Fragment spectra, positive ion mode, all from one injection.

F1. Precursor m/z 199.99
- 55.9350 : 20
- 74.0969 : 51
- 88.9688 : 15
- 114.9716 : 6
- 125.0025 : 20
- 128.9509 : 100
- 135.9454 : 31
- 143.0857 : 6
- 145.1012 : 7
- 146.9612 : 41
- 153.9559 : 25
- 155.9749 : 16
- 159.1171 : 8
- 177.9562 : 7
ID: Reads as iron adduct ion (FeC4H13O3Cl+). Estimated probability 0.94. RT 261 s.

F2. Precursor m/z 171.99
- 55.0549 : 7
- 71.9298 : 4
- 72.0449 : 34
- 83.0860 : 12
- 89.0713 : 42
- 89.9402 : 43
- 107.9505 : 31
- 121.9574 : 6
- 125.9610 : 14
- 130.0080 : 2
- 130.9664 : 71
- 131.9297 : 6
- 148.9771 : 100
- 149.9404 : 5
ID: Likely inorganic or metal-containing ion. Estimated probability 0.80. RT 260 s.

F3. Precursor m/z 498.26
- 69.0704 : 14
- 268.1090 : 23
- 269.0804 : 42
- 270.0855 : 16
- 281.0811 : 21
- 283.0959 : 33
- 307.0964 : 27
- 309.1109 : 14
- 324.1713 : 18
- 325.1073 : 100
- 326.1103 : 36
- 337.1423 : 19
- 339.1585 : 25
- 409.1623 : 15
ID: Low-mass fragments fit 69.0704 C5H9+. RT 264 s.

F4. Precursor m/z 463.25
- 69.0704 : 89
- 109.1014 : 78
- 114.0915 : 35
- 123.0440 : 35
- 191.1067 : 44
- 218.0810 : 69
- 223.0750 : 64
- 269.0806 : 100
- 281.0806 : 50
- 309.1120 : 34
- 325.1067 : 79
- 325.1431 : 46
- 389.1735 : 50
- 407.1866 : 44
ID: Low-mass fragments fit 123.0440 C7H7O2+, 114.0915 C6H12NO+, 109.1014 C8H13+, 69.0704 C5H9+. RT 257 s.

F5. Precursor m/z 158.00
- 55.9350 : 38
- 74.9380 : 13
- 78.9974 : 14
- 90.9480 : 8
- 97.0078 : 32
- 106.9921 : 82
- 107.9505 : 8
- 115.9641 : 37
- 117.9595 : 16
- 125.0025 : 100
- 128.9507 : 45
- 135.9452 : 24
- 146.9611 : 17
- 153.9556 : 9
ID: Likely inorganic or metal-containing ion. Estimated probability 0.80. RT 255 s.

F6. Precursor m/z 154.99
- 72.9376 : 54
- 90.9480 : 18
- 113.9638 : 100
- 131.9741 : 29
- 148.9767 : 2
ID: Likely inorganic or metal-containing ion. Estimated probability 0.80. RT 265 s.

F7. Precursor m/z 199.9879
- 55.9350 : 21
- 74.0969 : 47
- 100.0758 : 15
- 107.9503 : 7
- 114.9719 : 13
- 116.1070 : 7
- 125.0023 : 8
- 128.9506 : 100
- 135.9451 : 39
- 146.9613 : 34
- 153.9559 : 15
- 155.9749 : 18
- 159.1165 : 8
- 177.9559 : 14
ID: Reads as iron adduct ion (FeC5H8N2O3+). Estimated probability 0.96. RT 255 s.

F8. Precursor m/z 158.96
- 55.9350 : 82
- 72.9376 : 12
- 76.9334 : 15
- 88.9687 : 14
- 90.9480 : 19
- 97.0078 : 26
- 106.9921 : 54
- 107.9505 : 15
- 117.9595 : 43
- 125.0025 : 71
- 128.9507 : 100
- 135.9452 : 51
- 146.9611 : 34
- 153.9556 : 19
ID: Likely inorganic or metal-containing ion. Estimated probability 0.80. RT 255 s.

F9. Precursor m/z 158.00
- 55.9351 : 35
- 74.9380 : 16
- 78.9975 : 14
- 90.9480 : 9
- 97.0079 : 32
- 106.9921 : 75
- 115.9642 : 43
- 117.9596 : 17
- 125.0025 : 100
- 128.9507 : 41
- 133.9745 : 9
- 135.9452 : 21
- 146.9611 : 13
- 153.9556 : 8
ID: Likely inorganic or metal-containing ion. Estimated probability 0.80. RT 258 s.

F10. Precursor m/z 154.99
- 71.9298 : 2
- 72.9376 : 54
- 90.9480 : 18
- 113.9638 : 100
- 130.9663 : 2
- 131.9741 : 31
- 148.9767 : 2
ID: Likely inorganic or metal-containing ion. Estimated probability 0.80. RT 254 s.

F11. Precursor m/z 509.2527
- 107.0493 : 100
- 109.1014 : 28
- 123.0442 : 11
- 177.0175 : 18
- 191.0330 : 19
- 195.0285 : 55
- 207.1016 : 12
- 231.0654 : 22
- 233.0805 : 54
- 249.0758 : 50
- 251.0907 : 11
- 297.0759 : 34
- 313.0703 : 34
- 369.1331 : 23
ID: Low-mass fragments fit 123.0442 C7H7O2+, 109.1014 C8H13+, 107.0493 C7H7O+. RT 264 s.

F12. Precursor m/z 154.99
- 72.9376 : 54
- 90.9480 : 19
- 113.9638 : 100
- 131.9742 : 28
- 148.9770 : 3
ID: Likely inorganic or metal-containing ion. Estimated probability 0.80. RT 261 s.

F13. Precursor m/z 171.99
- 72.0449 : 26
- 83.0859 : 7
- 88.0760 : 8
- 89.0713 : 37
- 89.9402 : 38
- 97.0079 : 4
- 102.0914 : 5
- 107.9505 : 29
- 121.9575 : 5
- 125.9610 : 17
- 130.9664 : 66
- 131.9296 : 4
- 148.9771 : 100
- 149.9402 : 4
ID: Likely inorganic or metal-containing ion. Estimated probability 0.80. RT 263 s.

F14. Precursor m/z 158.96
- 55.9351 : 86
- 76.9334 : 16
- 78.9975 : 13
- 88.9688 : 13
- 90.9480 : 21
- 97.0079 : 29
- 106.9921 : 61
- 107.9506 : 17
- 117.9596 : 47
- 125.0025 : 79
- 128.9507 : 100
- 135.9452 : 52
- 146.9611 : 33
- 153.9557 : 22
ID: Likely inorganic or metal-containing ion. Estimated probability 0.80. RT 262 s.

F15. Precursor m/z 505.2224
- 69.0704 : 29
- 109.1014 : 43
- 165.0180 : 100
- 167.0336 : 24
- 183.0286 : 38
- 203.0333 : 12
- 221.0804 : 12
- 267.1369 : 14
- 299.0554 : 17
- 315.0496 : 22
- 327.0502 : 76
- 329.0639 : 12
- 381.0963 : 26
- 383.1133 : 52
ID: Low-mass fragments fit 165.0180 C8H5O4+, 109.1014 C8H13+, 69.0704 C5H9+. RT 261 s.

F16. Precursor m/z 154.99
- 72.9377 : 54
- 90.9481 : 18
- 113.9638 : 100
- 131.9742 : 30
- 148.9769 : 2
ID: Likely inorganic or metal-containing ion. Estimated probability 0.80. RT 258 s.

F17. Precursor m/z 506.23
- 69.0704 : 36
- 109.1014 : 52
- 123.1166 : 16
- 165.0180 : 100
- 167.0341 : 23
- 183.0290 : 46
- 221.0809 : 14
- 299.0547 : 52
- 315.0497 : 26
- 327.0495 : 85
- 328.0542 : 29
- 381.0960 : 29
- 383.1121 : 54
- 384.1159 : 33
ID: Low-mass fragments fit 165.0180 C8H5O4+, 123.1166 C9H15+, 109.1014 C8H13+, 69.0704 C5H9+. RT 262 s.

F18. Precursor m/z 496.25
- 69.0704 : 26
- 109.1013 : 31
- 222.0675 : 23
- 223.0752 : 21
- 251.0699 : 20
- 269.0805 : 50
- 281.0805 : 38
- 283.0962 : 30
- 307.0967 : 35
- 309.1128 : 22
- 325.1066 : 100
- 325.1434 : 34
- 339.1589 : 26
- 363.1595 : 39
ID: Low-mass fragments fit 109.1013 C8H13+, 69.0704 C5H9+. RT 264 s.

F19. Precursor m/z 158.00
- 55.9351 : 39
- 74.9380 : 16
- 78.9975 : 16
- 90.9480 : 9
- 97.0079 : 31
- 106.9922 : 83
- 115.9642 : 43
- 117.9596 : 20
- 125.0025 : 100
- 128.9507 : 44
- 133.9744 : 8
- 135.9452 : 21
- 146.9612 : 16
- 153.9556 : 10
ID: Likely inorganic or metal-containing ion. Estimated probability 0.80. RT 262 s.

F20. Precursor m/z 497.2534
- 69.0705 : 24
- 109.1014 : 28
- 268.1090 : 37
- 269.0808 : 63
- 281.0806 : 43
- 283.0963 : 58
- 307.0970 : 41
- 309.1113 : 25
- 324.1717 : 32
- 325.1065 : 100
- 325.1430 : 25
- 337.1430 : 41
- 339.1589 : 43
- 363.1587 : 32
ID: Low-mass fragments fit 109.1014 C8H13+, 69.0705 C5H9+. RT 264 s.

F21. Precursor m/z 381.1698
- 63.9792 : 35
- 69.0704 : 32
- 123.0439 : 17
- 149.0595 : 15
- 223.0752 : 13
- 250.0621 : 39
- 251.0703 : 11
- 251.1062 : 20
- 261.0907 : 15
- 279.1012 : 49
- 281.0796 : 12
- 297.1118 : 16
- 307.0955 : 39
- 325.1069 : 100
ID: Low-mass fragments fit 123.0439 C7H7O2+, 69.0704 C5H9+. RT 255 s.

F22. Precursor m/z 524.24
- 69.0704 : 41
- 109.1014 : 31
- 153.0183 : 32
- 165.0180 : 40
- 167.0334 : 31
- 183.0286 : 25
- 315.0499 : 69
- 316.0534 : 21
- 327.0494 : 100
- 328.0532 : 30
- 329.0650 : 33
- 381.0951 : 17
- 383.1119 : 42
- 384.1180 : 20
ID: Low-mass fragments fit 165.0180 C8H5O4+, 109.1014 C8H13+, 69.0704 C5H9+. RT 262 s.

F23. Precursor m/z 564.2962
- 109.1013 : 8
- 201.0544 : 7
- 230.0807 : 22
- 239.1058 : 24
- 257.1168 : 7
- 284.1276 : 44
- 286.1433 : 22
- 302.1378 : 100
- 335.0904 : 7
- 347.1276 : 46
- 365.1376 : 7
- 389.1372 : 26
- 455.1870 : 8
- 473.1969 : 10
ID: Low-mass fragments fit 109.1013 C8H13+. RT 254 s.

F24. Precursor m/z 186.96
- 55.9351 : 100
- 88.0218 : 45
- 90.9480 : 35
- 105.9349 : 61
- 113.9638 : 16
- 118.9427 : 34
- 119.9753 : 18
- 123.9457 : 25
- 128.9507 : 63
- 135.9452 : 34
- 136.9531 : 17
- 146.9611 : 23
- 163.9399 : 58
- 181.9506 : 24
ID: Likely inorganic or metal-containing ion. Estimated probability 0.80. RT 259 s.

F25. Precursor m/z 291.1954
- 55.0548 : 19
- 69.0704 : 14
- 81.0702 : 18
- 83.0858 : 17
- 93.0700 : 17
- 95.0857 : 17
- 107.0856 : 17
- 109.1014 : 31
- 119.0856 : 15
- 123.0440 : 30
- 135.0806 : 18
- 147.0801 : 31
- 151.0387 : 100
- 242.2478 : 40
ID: Low-mass fragments fit 151.0387 C8H7O3+, 135.0806 C9H11O+, 123.0440 C7H7O2+, 119.0856 C9H11+, 109.1014 C8H13+, 107.0856 C8H11+, 95.0857 C7H11+, 93.0700 C7H9+, 83.0858 C6H11+, 81.0702 C6H9+, 69.0704 C5H9+, 55.0548 C4H7+. RT 261 s.

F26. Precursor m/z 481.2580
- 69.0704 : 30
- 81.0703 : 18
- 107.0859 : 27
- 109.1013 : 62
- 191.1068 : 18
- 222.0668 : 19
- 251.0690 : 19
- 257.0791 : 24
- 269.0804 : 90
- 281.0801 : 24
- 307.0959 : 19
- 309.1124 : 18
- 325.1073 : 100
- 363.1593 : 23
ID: Low-mass fragments fit 109.1013 C8H13+, 107.0859 C8H11+, 81.0703 C6H9+, 69.0704 C5H9+. RT 259 s.

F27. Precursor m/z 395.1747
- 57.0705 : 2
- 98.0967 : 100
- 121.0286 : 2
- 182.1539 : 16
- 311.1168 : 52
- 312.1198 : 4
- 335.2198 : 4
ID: Low-mass fragments fit 98.0967 C6H12N+. RT 265 s.

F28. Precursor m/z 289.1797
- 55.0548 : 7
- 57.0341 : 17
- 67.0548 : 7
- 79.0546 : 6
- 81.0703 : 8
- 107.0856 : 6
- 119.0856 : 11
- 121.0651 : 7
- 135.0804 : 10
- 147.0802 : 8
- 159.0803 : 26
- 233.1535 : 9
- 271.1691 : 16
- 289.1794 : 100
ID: Low-mass fragments fit 147.0802 C10H11O+, 135.0804 C9H11O+, 121.0651 C8H9O+, 119.0856 C9H11+, 107.0856 C8H11+, 81.0703 C6H9+, 79.0546 C6H7+, 67.0548 C5H7+, 55.0548 C4H7+. RT 258 s.

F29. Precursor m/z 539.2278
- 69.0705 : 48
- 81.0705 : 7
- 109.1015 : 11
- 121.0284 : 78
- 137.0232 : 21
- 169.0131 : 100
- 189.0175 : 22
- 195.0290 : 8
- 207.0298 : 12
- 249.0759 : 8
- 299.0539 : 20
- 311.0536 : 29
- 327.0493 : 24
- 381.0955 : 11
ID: Low-mass fragments fit 109.1015 C8H13+, 69.0705 C5H9+. RT 264 s.

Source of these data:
Organism: Euphorbiaceae
Instrument: Q-Exactive Plus
Preparation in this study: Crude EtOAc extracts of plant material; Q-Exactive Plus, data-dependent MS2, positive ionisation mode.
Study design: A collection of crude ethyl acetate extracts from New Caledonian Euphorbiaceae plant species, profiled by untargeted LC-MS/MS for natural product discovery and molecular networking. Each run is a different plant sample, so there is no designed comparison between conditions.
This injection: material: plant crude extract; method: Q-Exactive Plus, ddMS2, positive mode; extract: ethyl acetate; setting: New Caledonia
Title: New Caledonian Euphorbiaceae part1
Tags: euphorbiaceae, new-caledonia
